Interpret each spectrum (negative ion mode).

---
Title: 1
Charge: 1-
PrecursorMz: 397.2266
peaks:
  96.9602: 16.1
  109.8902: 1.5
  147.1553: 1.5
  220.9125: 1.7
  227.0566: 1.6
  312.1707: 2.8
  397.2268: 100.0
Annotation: Tentative composition C18H37O7S-. Estimated probability 0.66. Retention time: 8.2 min. CE 30.
Assigned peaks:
- 96.9602 HO4S-
- 397.2268 C18H37O7S- (precursor)
Candidates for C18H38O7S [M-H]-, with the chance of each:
- 2-[2-(2-dodecoxyethoxy)ethoxy]ethyl hydrogen sulfate, CCCCCCCCCCCCOCCOCCOCCOS(=O)(=O)O: 0.16
- 9,10,18-trihydroxyoctadecan-8-yl hydrogen sulfate, CCCCCCCC(OS(=O)(=O)O)C(O)C(O)CCCCCCCCO: 0.04
- something else: 0.80

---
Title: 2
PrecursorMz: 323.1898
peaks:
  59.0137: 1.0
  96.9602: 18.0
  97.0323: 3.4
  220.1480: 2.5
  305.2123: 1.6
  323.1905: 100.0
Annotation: Formula candidates: C15H31O5S- (score 0.63, explains 69%). The first would be C15H32O5S as [M-H]-. Under C15H31O5S-: fragment formulas: 96.9602 HO4S-, 59.0137 C2H3O2-. Retention time: 8.4 min. CE 30.

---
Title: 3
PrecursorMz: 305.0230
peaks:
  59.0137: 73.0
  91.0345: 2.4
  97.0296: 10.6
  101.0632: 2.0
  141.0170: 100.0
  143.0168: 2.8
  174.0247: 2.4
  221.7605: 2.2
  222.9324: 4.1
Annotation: Likely salt cluster ion: C8H12O8Na3-. Estimated probability 0.96. Retention time: 8.6 min. CE 30.

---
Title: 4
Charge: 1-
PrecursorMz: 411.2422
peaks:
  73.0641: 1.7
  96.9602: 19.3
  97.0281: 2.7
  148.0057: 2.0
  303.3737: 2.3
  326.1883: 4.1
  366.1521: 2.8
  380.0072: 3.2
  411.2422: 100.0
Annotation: Tentative composition C19H39O7S-. Estimated probability 0.54. Retention time: 8.5 min. CE 30.
Assigned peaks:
- 96.9602 HO4S-
- 411.2422 C19H39O7S- (precursor)
Candidates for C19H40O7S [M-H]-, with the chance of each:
- 2-[2-(2-tridecoxyethoxy)ethoxy]ethyl hydrogen sulfate, CCCCCCCCCCCCCOCCOCCOCCOS(=O)(=O)O: 0.42
- something else: 0.58

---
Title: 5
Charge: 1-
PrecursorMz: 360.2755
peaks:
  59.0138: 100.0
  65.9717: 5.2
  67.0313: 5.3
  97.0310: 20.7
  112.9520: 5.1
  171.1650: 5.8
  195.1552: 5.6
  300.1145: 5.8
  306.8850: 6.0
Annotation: Tentative composition C19H38NO5-. Estimated probability 0.68. Retention time: 8.5 min. CE 30.
Assigned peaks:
- 59.0138 C2H3O2-

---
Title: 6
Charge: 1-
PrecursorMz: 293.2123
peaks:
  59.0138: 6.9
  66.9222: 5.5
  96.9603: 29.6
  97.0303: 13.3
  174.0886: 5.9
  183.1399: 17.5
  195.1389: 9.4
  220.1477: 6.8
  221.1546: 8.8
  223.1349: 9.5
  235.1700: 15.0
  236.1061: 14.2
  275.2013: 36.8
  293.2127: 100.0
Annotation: C18H29O3-; most likely C18H30O3 as [M-H]-. No structure assigned. Estimated probability 0.86. Retention time: 8.2 min. CE 30.
Assigned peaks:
- 59.0138 C2H3O2-
- 97.0303 C5H5O2-
- 183.1399 C11H19O2-
- 195.1389 C12H19O2- (C6H10O lost)
- 220.1477 C14H20O2-•
- 221.1546 C14H21O2- (C4H8O lost)
- 223.1349 C13H19O3- (C5H10 lost)
- 235.1700 C15H23O2- (C3H6O lost)
- 275.2013 C18H27O2- (H2O lost)
- 293.2127 C18H29O3- (precursor)

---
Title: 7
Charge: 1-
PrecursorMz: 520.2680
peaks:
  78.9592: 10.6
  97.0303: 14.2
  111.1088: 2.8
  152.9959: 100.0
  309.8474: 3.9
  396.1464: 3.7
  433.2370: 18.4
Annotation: Tentatively the lipid LPS 18:2 (C24H44NO9P, [M-H]-). Estimated probability 0.51. Retention time: 8.4 min. CE 30.
Assigned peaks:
- 78.9592 O3P-
- 97.0303 C5H5O2-
- 152.9959 C3H6O5P-
- 433.2370 C21H38O7P- (C3H5NO2 lost)

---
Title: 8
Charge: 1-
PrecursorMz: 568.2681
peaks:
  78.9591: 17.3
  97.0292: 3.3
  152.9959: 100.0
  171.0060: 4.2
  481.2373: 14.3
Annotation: Tentatively the lipid LPS 22:6 (C28H44NO9P, [M-H]-). Estimated probability 0.55. Retention time: 8.5 min. CE 30.
Assigned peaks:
- 78.9591 O3P-
- 152.9959 C3H6O5P-
- 171.0060 C3H8O6P-
- 481.2373 C25H38O7P- (C3H5NO2 lost)

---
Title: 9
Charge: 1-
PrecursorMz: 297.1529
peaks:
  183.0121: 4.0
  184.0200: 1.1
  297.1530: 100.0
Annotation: [M-H]- of C16H26O3S; a weak lead is 4-decan-3-ylbenzenesulfonic acid, CCCCCCCC(CC)c1ccc(S(=O)(=O)O)cc1 or something close to it. Likely class: Benzene and substituted derivatives. Estimated probability 0.51. Retention time: 7.9 min. CE 30.
Assigned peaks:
- 183.0121 C8H7O3S-
- 184.0200 C8H8O3S-•
- 297.1530 C16H25O3S- (precursor)
Candidates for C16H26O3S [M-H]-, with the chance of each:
- 4-decan-2-ylbenzenesulfonic acid, CCCCCCCCC(C)c1ccc(S(=O)(=O)O)cc1: 0.18
- 4-decan-3-ylbenzenesulfonic acid, CCCCCCCC(CC)c1ccc(S(=O)(=O)O)cc1: 0.07
- C10-LAS, CCCCCCC(CCC)c1ccc(S(=O)(=O)O)cc1: 0.05
- 4-decan-5-ylbenzenesulfonic acid, CCCCCC(CCCC)c1ccc(S(=O)(=O)O)cc1: 0.03
- something else: 0.67

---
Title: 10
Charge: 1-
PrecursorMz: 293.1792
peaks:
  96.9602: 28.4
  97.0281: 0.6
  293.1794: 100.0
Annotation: C14H29O4S-; most likely C14H30O4S as [M-H]-. No structure assigned. Likely class: Organic sulfuric acids and derivatives. This scan alone may not settle the call. Estimated probability 0.92. Retention time: 8.6 min. CE 30.
Assigned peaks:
- 96.9602 HO4S-
- 293.1794 C14H29O4S- (precursor)
Candidates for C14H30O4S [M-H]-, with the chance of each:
- Myristyl sulfate, CCCCCCCCCCCCCCOS(=O)(=O)O: 0.30
- sodium-tetradecyl-sulfate, CCCCC(CC)CCC(CC(C)C)OS(=O)(=O)O: 0.10
- something else: 0.60

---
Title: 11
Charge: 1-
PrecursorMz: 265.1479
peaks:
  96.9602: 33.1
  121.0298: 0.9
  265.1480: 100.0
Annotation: C12H25O4S-; most likely C12H26O4S as [M-H]-. No structure assigned. Likely class: Organic sulfuric acids and derivatives. Estimated probability 0.77. Retention time: 8.1 min. CE 30.
Assigned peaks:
- 96.9602 HO4S-
- 265.1480 C12H25O4S- (precursor)
Candidates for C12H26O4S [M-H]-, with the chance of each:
- Dodecyl sulfate, CCCCCCCCCCCCOS(=O)(=O)O: 0.30
- dodecan-5-yl hydrogen sulfate, CCCCCCCC(CCCC)OS(=O)(=O)O: 0.05
- dodecan-4-yl hydrogen sulfate, CCCCCCCCC(CCC)OS(=O)(=O)O: 0.04
- dodecan-6-yl hydrogen sulfate, CCCCCCC(CCCCC)OS(=O)(=O)O: 0.03
- something else: 0.58

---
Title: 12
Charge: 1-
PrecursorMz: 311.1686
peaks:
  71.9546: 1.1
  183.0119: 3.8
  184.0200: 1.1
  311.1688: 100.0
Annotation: C17H27O3S-; most likely C17H28O3S as [M-H]-. No structure assigned. Estimated probability 0.74. Retention time: 8.3 min. CE 30.
Assigned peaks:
- 183.0119 C8H7O3S-
- 184.0200 C8H8O3S-•
- 311.1688 C17H27O3S- (precursor)
Candidates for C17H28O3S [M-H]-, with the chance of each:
- 4-undecan-3-ylbenzenesulfonic acid, CCCCCCCCC(CC)c1ccc(S(=O)(=O)O)cc1: 0.33
- 4-undecylbenzenesulfonic acid, CCCCCCCCCCCc1ccc(S(=O)(=O)O)cc1: 0.07
- 4-undecan-2-ylbenzenesulfonic acid, CCCCCCCCCC(C)c1ccc(S(=O)(=O)O)cc1: 0.05
- C11-LAS, CCCCCCC(CCCC)c1ccc(S(=O)(=O)O)cc1: 0.05
- something else: 0.50

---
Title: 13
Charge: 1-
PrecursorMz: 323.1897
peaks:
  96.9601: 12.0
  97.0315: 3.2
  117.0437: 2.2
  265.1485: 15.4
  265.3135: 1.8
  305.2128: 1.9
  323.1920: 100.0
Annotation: Tentative composition C15H31O5S-. Likely class: Organic sulfuric acids and derivatives. Estimated probability 0.61. Retention time: 8.0 min. CE 30.
Assigned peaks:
- 96.9601 HO4S-
- 265.1485 C12H25O4S- (C3H6O lost)
- 323.1920 C15H31O5S- (precursor)

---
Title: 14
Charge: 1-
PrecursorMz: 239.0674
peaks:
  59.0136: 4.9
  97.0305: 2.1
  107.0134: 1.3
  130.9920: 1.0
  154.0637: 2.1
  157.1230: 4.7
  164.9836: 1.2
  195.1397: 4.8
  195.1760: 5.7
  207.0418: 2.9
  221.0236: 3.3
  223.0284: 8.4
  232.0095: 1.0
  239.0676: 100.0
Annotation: Mass differences fit CH4O to 207.0418. Low-mass fragments fit 97.0305 C5H5O2-, 59.0136 C2H3O2-. Retention time: 8.3 min. CE 30.

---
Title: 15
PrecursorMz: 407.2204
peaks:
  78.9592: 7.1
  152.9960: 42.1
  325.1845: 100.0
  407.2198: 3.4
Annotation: Tentative composition C19H36O7P-. Some main peaks are unassigned, so the spectrum may be mixed. The spectrum may be mixed. Retention time: 8.5 min. CE 30.

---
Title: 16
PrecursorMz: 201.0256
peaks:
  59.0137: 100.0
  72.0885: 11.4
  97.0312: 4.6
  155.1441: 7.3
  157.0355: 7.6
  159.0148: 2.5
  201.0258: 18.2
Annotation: Formula candidates: C5H5N4O5- (score 0.12, explains 44%). Retention time: 8.0 min. CE 30.

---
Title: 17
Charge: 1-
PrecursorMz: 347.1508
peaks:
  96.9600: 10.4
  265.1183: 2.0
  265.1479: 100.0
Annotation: Tentative composition C14H28NaO6S-. Another ion of the same compound would help confirm this. Estimated probability 0.69. Retention time: 7.9 min. CE 30.
Assigned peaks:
- 96.9600 HO4S-
- 265.1479 C12H25O4S- (C2H3NaO2 lost)

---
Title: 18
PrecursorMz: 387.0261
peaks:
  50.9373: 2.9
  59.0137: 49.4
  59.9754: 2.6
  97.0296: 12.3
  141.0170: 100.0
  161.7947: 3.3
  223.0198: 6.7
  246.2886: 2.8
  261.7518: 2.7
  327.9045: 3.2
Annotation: Likely salt cluster ion: C10H15O10Na4-. Estimated probability 0.86. Retention time: 8.6 min. CE 30.

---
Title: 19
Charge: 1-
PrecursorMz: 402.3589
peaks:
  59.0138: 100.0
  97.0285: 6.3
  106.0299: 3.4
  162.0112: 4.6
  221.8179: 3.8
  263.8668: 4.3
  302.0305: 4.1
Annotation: Formula candidates: C23H48NO4- (score 0.85, explains 73%). The first would be C23H49NO4 as [M-H]-. Under C23H48NO4-: peaks explained: 97.0285 C5H5O2-, 59.0138 C2H3O2-. Retention time: 8.5 min. CE 30.

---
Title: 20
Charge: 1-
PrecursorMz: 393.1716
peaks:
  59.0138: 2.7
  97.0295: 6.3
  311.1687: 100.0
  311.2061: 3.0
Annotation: Tentative composition C19H30NaO5S-. Another ion of the same compound would help confirm this. Estimated probability 0.65. Retention time: 8.3 min. CE 30.
Assigned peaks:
- 97.0295 C5H5O2-
- 311.1687 C17H27O3S- (C2H3NaO2 lost)

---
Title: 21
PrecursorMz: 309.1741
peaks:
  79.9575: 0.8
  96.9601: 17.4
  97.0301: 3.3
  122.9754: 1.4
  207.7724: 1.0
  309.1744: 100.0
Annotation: [M-H]- of C14H30O5S; probably C12-ae1s (tentative), CCCCCCCCCCCCOCCOS(=O)(=O)O or a near isomer. Likely class: Organic sulfuric acids and derivatives. Estimated probability 0.80. Retention time: 8.2 min. CE 30.
Assigned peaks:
- 96.9601 HO4S-
- 97.0301 C5H5O2-
- 122.9754 C2H3O4S-
- 309.1744 C14H29O5S- (precursor)
Candidates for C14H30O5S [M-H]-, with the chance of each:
- C12-ae1s (tentative), CCCCCCCCCCCCOCCOS(=O)(=O)O: 0.80
- something else: 0.20

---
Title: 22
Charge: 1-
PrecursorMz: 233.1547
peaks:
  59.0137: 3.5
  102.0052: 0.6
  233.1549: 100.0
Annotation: The ion is C15H21O2-. This scan alone may not settle the call. Estimated probability 0.96. Retention time: 8.1 min. CE 30.
Assigned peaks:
- 59.0137 C2H3O2-
- 233.1549 C15H21O2- (precursor)

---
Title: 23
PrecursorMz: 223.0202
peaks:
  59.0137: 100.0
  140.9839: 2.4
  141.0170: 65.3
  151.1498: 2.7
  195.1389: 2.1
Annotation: Likely salt cluster ion: C6H9O6Na2-. Estimated probability 0.97. Retention time: 8.1 min. CE 30.

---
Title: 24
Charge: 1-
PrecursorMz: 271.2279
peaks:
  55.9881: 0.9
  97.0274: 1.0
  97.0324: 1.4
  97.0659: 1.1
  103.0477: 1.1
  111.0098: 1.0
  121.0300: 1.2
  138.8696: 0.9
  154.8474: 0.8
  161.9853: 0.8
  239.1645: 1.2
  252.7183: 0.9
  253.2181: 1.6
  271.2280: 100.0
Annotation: Tentative composition C16H31O3-. Retention time: 8.3 min. CE 30.

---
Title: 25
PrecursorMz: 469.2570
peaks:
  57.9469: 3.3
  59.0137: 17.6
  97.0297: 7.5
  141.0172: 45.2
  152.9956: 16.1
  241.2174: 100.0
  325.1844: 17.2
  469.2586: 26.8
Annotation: Likely the lipid LPG 15:0 (C21H43O9P, [M-H]-). Estimated probability 0.73. Retention time: 8.5 min. CE 30.
Assigned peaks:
- 59.0137 C2H3O2-
- 97.0297 C5H5O2-
- 152.9956 C3H6O5P-
- 241.2174 C15H29O2-
- 469.2586 C21H42O9P- (precursor)

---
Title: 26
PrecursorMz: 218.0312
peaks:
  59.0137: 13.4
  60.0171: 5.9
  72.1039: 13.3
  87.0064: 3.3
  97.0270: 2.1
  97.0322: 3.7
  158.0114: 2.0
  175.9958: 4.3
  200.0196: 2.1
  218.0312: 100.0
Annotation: Mass differences fit H2O to 200.0196. Low-mass fragments fit 59.0137 C2H3O2-. Retention time: 8.3 min. CE 30.

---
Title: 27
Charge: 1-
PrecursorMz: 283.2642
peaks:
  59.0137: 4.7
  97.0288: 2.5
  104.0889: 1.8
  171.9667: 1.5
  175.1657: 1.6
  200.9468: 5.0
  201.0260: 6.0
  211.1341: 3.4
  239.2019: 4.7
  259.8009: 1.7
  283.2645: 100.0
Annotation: C18H35O2-; most likely C18H36O2 as [M-H]-. No structure assigned. Retention time: 8.3 min. CE 30.

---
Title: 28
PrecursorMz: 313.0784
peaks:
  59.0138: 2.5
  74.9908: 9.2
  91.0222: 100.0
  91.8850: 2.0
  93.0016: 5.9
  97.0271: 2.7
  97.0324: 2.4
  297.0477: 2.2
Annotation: Formula candidates: C14H18ClN2O2S- (score 0.24, explains 67%). Retention time: 7.9 min. CE 30.

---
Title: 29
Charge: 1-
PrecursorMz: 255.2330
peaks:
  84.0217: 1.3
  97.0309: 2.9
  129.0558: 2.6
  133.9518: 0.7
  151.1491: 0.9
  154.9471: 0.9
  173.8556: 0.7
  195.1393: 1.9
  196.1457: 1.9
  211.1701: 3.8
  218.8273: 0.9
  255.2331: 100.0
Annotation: C16H31O2-; most likely C16H32O2 as [M-H]-. No structure assigned. Retention time: 7.8 min. CE 30.

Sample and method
Species: Mus musculus
Instrument: Thermo Q Exactive Plus Orbitrap
Run details: material: Neuro2A cells; time: 48 hours after transfection; method: negative ionization, reversed phase lipidomics; strain: N2A Piezo1 knockout cell line; chromatography: Reversed phase; Agilent InfinityLab Poroshell 120 EC-C18 (100 x 3mm,2.7um)
Project: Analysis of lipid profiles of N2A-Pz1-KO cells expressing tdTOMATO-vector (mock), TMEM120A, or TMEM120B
